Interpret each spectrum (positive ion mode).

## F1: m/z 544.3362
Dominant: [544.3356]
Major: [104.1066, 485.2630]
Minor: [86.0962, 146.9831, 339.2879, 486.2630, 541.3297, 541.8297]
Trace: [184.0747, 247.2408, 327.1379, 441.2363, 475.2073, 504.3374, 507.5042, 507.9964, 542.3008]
Ion C26H52NNaO7P+, likely [M+Na]+ of C26H52NO7P; structure open. Eluted at 464 s.

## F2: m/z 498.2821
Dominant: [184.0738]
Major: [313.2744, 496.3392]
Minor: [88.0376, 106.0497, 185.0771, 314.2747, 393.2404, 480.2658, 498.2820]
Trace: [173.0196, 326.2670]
A weak lead: LPS 16:0, C22H44NO9P, [M+H]+. A better scan would help confirm this. Eluted at 445 s.

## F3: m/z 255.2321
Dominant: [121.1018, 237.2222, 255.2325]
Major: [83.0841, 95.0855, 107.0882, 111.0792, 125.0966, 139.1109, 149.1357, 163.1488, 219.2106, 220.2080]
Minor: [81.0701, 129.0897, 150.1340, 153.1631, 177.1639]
Composition C16H31O2+; not identified further. Eluted at 457 s.

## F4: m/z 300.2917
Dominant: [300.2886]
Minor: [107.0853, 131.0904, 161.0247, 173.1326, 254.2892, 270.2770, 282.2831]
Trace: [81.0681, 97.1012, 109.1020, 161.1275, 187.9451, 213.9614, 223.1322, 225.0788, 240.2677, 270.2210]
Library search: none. Formula: undetermined. Small ions: 97.1012 C7H13+. Eluted at 446 s.

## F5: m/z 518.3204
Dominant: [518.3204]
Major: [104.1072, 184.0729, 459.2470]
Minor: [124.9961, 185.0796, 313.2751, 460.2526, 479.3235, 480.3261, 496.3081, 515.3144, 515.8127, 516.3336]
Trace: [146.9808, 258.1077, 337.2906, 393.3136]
Probably LPC 16:0, C24H50NO7P, as [M+Na]+. Eluted at 453 s.

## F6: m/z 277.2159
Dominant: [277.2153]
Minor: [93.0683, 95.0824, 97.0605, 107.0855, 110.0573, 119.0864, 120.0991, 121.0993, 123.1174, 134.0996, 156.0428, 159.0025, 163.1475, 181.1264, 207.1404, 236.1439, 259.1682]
Composition C18H29O2+; not identified further. Eluted at 467 s.

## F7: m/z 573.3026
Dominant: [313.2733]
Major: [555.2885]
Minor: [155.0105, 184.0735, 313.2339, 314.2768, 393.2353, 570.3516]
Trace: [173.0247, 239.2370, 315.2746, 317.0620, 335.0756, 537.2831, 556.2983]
A weak lead: LPI 16:0, C25H49O12P, [M+H]+. A better scan would help confirm this. Eluted at 441 s.

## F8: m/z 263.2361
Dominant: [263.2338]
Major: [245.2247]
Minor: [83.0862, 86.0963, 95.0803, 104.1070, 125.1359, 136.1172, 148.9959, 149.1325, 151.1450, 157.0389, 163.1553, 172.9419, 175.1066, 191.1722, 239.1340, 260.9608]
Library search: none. Formula: undetermined. Neutral losses: H2O to 245.2247. Small ions: 149.1325 C11H17+. Eluted at 463 s.

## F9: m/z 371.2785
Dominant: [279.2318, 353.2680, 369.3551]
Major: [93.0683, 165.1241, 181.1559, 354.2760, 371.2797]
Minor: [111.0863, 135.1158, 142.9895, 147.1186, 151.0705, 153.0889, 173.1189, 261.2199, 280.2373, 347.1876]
Tentative composition C21H39O5+. Much of the strong signal is not assigned to this ion. Eluted at 459 s.

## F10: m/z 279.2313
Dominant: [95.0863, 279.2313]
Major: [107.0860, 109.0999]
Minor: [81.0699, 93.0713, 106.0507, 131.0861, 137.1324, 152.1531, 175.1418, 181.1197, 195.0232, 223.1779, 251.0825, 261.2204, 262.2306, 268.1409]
Composition C18H31O2+; not identified further. Eluted at 452 s.

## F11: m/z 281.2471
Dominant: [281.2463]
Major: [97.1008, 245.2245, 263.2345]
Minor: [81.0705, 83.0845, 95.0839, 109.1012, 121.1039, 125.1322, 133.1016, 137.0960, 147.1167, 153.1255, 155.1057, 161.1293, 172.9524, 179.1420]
Composition C18H33O2+; not identified further. Eluted at 462 s.

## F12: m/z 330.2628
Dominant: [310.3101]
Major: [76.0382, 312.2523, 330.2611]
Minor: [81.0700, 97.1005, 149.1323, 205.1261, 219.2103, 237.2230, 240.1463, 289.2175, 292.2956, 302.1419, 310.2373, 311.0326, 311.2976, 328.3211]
Tentative composition C18H36NO4+. A better scan would help confirm this. Eluted at 469 s.

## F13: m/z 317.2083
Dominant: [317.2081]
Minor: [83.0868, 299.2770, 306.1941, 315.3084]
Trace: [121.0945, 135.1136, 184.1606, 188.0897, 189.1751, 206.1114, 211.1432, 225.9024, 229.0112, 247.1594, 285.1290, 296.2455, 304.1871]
Composition C18H30NaO3+; not identified further. Another ion of the same compound would help confirm this. Eluted at 460 s.

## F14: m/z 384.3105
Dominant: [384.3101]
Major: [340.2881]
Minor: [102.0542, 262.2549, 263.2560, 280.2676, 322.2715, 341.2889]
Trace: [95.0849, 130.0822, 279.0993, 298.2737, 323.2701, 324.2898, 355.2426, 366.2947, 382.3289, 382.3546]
Tentative composition C22H42NO4+. A better scan would help confirm this. Eluted at 452 s.

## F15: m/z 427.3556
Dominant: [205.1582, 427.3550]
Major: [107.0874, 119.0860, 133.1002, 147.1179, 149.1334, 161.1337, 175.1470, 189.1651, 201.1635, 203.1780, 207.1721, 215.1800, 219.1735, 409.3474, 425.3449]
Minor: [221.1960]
Tentative composition C29H47O2+. A better scan would help confirm this. Eluted at 451 s.

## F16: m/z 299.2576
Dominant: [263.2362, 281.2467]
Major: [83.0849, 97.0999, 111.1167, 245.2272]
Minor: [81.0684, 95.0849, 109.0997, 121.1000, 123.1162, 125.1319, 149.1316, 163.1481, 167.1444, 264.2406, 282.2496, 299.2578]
Composition C18H35O3+; not identified further. Eluted at 462 s.

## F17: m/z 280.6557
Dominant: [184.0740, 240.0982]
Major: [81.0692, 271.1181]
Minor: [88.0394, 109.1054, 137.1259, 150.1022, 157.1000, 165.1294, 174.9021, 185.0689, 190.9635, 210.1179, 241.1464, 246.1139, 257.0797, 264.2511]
Reads as inorganic or metal-containing ion. A better scan would help confirm this. Eluted at 457 s.

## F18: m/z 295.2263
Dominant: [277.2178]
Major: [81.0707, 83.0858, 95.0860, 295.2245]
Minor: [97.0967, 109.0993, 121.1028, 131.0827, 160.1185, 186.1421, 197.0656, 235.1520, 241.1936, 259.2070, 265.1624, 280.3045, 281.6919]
Composition C18H31O3+; not identified further. Eluted at 461 s.

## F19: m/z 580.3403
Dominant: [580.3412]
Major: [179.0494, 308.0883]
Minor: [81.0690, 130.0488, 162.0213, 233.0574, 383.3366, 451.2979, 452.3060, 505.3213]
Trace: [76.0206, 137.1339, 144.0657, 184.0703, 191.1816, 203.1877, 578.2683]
[M+H]+ of C30H49N3O6S; a weak lead is CC(C)=CCCC(C)=CCCC(C)=CCCC(C)=CCSCC(NC(=O)CCC(N)C(=O)O)C(=O)NCC(=O)O or something close to it. Class: Carboxylic acids and derivatives. Eluted at 440 s.
Structure candidates for C30H49N3O6S [M+H]+, most likely first: CC(C)=CCCC(C)=CCCC(C)=CCCC(C)=CCSCC(NC(=O)CCC(N)C(=O)O)C(=O)NCC(=O)O 0.61; CC(C)=CCCC(C)=CCCC(C)=CCCC(C)=CCNC(CCC(=O)NC(CS)C(=O)NCC(=O)O)C(=O)O 0.09; not listed 0.30

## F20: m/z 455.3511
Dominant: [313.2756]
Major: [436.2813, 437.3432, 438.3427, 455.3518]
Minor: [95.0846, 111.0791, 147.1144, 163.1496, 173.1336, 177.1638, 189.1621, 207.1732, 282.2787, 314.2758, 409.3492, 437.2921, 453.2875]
Composition C30H47O3+; not identified further. Eluted at 456 s.

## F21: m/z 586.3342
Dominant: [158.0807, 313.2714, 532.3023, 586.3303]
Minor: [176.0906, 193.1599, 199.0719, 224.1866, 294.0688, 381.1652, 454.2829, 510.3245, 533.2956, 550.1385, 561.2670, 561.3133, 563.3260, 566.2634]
Tentative composition C26H53NO11P+. A better scan would help confirm this. Eluted at 444 s.

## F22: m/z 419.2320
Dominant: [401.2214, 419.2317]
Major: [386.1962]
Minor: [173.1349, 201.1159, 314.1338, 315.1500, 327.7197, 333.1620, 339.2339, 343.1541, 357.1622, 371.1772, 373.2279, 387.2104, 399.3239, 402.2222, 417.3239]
Tentative composition C26H31N2O3+. Eluted at 443 s.

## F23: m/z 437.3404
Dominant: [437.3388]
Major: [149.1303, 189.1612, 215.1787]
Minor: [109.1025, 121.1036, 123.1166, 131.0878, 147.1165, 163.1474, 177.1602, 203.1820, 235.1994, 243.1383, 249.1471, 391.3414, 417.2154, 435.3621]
Composition C30H45O2+; not identified further. A better scan would help confirm this. Much of the strong signal is not assigned to this ion. Eluted at 456 s.

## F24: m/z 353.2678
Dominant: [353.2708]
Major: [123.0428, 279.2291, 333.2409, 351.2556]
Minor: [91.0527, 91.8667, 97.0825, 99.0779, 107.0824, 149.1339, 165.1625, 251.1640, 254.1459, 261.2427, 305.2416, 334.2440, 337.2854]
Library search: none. Formula: undetermined. Eluted at 449 s.

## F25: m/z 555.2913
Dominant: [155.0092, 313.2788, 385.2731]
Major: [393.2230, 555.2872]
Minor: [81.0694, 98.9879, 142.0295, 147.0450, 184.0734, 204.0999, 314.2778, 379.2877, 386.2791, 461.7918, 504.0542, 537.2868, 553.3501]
Tentative composition C25H48O11P+. A better scan would help confirm this. Eluted at 442 s.

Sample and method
Species: Mus musculus
Instrument: maXis
This injection: time: 2-3 months; strain: FVB; material: feces; antibiotics: none; health: TGFbRflox/flox; method: reverse phase C18, ESI positive, maXis Impact HD; treatment: normal chow diet; extract: ethanol-water (9:1)
Study: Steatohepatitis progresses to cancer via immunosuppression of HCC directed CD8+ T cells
